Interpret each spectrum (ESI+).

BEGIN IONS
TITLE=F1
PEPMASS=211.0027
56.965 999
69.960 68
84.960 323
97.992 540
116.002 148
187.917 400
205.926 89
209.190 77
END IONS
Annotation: Probably not a sample metabolite as such: calcium adduct ion, CaC6H7N2O4+. Confidence 0.56. Eluted at 1.4 min.

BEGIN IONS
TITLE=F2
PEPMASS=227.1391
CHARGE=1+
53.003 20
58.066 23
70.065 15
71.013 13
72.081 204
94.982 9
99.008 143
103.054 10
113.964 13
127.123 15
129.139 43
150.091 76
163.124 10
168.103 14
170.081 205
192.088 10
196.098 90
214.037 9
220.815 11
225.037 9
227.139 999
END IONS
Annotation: Likely 4-oxo-4-(3,4,5-trimethylpiperazin-1-yl)but-2-enoic acid, CC1CN(C(=O)C=CC(=O)O)CC(C)N1C (C11H18N2O3, [M+H]+). Confidence 0.80. Eluted at 1.5 min.
Assigned peaks: 227.139: precursor; 196.098: C10H14NO3+; 170.081: C8H12NO3+; 168.103: C9H14NO2+; 163.124: C10H15N2+; 150.091: C9H12NO+; 129.139: C7H17N2+ (*N1CC(C)N(C)C(C)C1); 127.123: C7H15N2+ (*N1CC(C)N(C)C(C)C1); 103.054: C8H7+; 99.008: C4H3O3+ (*C(=O)C=CC(=O)O); 72.081: C4H10N+; 71.013: C3H3O2+; 70.065: C4H8N+; 58.066: C3H8N+; 53.003: C3HO+
Ranked candidates for C11H18N2O3 [M+H]+: 4-oxo-4-(3,4,5-trimethylpiperazin-1-yl)but-2-enoic acid, CC1CN(C(=O)C=CC(=O)O)CC(C)N1C: 80%; other: 20%

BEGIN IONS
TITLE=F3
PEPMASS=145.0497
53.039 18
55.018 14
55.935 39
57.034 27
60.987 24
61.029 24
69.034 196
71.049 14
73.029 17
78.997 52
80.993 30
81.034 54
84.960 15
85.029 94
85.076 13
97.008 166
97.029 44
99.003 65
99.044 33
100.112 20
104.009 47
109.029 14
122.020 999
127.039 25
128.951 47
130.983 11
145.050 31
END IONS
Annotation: The ion is C6H9O4+. Much of the strong signal is not assigned to this ion. Eluted at 1.6 min.

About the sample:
Species: Camellia sinensis
MS platform: Thermo Q-Exactive Focus
Sample: material: dark tea leaves
Dataset: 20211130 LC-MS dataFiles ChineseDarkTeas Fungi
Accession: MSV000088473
